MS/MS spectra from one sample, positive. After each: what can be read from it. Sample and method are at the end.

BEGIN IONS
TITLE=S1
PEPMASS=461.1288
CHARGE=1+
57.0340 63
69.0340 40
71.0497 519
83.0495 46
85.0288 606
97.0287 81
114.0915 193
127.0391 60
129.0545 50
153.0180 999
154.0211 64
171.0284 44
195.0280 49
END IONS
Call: Small ions: 127.0391 C6H7O3+, 114.0915 C6H12NO+, 97.0287 C5H5O2+, 85.0288 C4H5O2+, 71.0497 C4H7O+, 57.0340 C3H5O+. It comes off at 2.8 min.

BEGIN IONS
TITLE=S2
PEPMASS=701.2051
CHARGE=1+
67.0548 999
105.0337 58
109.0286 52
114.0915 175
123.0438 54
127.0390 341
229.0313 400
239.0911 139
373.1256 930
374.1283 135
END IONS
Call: Small ions: 127.0390 C6H7O3+, 123.0438 C7H7O2+, 114.0915 C6H12NO+, 109.0286 C6H5O2+, 67.0548 C5H7+. It comes off at 2.8 min.

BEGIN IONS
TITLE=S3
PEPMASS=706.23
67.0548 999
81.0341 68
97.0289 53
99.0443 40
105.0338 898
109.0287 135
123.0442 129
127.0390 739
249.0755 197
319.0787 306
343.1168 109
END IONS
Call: Small ions: 127.0390 C6H7O3+, 123.0442 C7H7O2+, 109.0287 C6H5O2+, 97.0289 C5H5O2+, 81.0341 C5H5O+, 67.0548 C5H7+. It comes off at 2.9 min.

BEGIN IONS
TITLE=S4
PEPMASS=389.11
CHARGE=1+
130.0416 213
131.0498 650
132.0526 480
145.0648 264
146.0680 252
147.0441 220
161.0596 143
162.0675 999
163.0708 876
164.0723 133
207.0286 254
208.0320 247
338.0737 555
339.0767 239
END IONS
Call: No confident match or formula. It comes off at 3.0 min.

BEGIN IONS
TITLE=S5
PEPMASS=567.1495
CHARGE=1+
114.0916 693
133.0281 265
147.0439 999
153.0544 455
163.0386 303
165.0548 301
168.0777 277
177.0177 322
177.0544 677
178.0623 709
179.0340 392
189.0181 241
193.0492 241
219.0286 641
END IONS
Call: Small ions: 153.0544 C8H9O3+, 114.0916 C6H12NO+. It comes off at 3.0 min.

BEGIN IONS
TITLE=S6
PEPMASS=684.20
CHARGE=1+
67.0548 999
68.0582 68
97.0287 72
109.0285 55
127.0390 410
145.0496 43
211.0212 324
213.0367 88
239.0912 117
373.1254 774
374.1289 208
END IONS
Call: Small ions: 127.0390 C6H7O3+, 109.0285 C6H5O2+, 97.0287 C5H5O2+, 67.0548 C5H7+. It comes off at 3.0 min.

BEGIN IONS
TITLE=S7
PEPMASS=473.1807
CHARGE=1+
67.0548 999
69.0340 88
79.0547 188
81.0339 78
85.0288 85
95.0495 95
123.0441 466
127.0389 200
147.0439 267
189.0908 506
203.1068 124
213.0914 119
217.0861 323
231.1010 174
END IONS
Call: Small ions: 127.0389 C6H7O3+, 123.0441 C7H7O2+, 95.0495 C6H7O+, 85.0288 C4H5O2+, 81.0339 C5H5O+, 79.0547 C6H7+, 69.0340 C4H5O+, 67.0548 C5H7+. It comes off at 3.0 min.

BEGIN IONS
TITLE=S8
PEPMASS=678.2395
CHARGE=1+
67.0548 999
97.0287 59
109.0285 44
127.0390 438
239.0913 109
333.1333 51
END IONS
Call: Small ions: 127.0390 C6H7O3+, 97.0287 C5H5O2+, 67.0548 C5H7+. It comes off at 3.0 min.

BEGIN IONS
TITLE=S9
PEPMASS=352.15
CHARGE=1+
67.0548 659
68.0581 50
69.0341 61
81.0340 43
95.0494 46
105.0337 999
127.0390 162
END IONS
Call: Small ions: 127.0390 C6H7O3+, 69.0341 C4H5O+, 67.0548 C5H7+. It comes off at 3.1 min.

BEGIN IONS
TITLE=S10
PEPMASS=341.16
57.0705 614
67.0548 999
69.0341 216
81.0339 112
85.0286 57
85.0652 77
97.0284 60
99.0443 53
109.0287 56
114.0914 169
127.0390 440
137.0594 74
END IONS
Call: Small ions: 127.0390 C6H7O3+, 114.0914 C6H12NO+, 109.0287 C6H5O2+, 99.0443 C5H7O2+, 97.0284 C5H5O2+, 85.0652 C5H9O+, 85.0286 C4H5O2+, 81.0339 C5H5O+, 69.0341 C4H5O+, 67.0548 C5H7+. It comes off at 3.1 min.

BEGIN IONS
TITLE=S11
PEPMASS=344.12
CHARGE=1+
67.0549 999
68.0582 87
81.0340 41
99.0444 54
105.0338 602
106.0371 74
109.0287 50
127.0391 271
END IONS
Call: Small ions: 127.0391 C6H7O3+, 99.0444 C5H7O2+, 67.0549 C5H7+. It comes off at 3.1 min.

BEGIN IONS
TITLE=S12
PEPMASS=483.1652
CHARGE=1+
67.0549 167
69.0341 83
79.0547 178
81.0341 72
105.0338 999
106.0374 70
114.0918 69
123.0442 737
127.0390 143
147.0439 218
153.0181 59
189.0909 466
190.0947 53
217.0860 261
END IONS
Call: Small ions: 127.0390 C6H7O3+, 123.0442 C7H7O2+, 114.0918 C6H12NO+, 81.0341 C5H5O+, 79.0547 C6H7+, 69.0341 C4H5O+, 67.0549 C5H7+. It comes off at 3.1 min.

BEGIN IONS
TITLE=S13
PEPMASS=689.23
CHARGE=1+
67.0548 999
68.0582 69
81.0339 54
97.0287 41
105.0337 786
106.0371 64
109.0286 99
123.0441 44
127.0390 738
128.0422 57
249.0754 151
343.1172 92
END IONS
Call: Small ions: 127.0390 C6H7O3+, 109.0286 C6H5O2+, 81.0339 C5H5O+, 67.0548 C5H7+. It comes off at 3.1 min.

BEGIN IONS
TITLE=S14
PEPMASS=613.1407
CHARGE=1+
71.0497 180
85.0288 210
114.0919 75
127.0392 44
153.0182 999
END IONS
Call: Small ions: 114.0919 C6H12NO+, 85.0288 C4H5O2+, 71.0497 C4H7O+. It comes off at 3.2 min.

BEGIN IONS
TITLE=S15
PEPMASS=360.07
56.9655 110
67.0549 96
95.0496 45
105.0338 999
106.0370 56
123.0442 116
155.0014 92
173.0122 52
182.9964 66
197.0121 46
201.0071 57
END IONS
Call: Small ions: 123.0442 C7H7O2+, 67.0549 C5H7+. It comes off at 3.2 min.

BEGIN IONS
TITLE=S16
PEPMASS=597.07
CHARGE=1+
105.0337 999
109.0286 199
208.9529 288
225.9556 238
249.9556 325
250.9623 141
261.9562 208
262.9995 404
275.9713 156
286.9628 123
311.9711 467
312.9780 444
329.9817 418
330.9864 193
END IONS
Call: Likely inorganic or metal-containing ion. It comes off at 3.2 min.

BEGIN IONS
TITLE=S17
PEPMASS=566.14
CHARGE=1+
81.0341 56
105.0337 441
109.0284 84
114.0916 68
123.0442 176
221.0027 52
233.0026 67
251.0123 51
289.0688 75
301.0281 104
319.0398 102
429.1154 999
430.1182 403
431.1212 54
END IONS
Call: Small ions: 123.0442 C7H7O2+, 114.0916 C6H12NO+, 109.0284 C6H5O2+, 81.0341 C5H5O+. It comes off at 3.2 min.

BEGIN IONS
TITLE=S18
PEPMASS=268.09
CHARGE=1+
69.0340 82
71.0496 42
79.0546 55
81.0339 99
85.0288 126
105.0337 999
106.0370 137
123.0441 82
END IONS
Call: Small ions: 85.0288 C4H5O2+, 81.0339 C5H5O+, 69.0340 C4H5O+. It comes off at 3.3 min.

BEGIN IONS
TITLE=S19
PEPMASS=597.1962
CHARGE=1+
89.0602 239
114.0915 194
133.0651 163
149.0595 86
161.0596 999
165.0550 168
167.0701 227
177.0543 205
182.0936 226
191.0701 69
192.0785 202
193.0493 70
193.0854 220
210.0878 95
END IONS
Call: Small ions: 114.0915 C6H12NO+, 89.0602 C4H9O2+. It comes off at 3.4 min.

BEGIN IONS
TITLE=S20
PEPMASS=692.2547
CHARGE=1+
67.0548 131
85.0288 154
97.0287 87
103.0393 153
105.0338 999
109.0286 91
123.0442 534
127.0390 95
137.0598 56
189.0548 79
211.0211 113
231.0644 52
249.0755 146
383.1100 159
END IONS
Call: Small ions: 127.0390 C6H7O3+, 123.0442 C7H7O2+, 109.0286 C6H5O2+, 103.0393 C4H7O3+, 97.0287 C5H5O2+, 85.0288 C4H5O2+, 67.0548 C5H7+. It comes off at 3.5 min.

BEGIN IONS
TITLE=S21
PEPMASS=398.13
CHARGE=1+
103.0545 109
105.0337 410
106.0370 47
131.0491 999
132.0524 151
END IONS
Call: Ion formula probably C22H21O7+. What was isolated is the M+1 isotope of that ion. It comes off at 3.5 min.

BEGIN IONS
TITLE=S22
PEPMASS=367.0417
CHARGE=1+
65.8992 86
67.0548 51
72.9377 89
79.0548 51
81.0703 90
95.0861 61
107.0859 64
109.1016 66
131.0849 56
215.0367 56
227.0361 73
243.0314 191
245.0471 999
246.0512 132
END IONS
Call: Small ions: 109.1016 C8H13+, 107.0859 C8H11+, 95.0861 C7H11+, 81.0703 C6H9+, 79.0548 C6H7+, 67.0548 C5H7+. It comes off at 3.6 min.

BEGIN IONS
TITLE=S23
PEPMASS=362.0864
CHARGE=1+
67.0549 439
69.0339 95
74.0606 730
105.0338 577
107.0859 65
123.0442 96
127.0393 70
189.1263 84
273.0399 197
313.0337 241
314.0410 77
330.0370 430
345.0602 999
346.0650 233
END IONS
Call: Small ions: 127.0393 C6H7O3+, 123.0442 C7H7O2+, 107.0859 C8H11+, 74.0606 C3H8NO+, 69.0339 C4H5O+, 67.0549 C5H7+. It comes off at 3.6 min.

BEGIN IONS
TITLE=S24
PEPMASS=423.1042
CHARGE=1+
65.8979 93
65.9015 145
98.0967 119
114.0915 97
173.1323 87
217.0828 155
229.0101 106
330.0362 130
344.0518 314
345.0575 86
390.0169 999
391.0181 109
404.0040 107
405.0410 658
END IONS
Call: Small ions: 173.1323 C13H17+, 114.0915 C6H12NO+, 98.0967 C6H12N+. It comes off at 3.6 min.

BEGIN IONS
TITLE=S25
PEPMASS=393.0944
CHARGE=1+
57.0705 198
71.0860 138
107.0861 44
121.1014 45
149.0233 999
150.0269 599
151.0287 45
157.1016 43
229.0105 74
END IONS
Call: Small ions: 71.0860 C5H11+, 57.0705 C4H9+. It comes off at 3.7 min.

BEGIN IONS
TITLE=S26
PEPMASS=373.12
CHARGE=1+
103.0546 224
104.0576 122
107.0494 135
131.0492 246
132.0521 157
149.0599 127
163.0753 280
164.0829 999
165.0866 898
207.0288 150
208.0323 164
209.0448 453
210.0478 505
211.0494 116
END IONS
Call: Small ions: 107.0494 C7H7O+, 103.0546 C8H7+. It comes off at 3.7 min.

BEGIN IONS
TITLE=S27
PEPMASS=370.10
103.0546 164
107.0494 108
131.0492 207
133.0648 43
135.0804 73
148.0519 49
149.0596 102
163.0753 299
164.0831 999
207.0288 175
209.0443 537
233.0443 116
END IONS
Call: Small ions: 135.0804 C9H11O+, 107.0494 C7H7O+, 103.0546 C8H7+. It comes off at 3.7 min.

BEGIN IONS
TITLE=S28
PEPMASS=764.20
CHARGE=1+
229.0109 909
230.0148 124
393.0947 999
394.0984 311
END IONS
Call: Ion formula probably C40H36NaO14+. What was isolated is the M+1 isotope of that ion. It comes off at 3.7 min.

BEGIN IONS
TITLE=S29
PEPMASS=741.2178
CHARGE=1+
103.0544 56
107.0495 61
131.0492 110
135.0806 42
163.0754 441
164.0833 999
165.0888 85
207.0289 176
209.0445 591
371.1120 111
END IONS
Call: Small ions: 107.0495 C7H7O+, 103.0544 C8H7+. It comes off at 3.7 min.

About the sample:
Source: Euphorbiaceae
Acquired on: Q-Exactive Plus
Preparation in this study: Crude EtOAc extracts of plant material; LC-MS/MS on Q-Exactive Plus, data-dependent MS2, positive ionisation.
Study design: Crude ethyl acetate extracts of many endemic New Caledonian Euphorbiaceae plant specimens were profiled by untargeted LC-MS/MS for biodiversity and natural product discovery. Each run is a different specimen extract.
This injection: method: Q-Exactive Plus, ddMS2, positive mode; material: plant crude extract; extract: ethyl acetate; setting: New Caledonia
Dataset: New Caledonian Euphorbiaceae part2
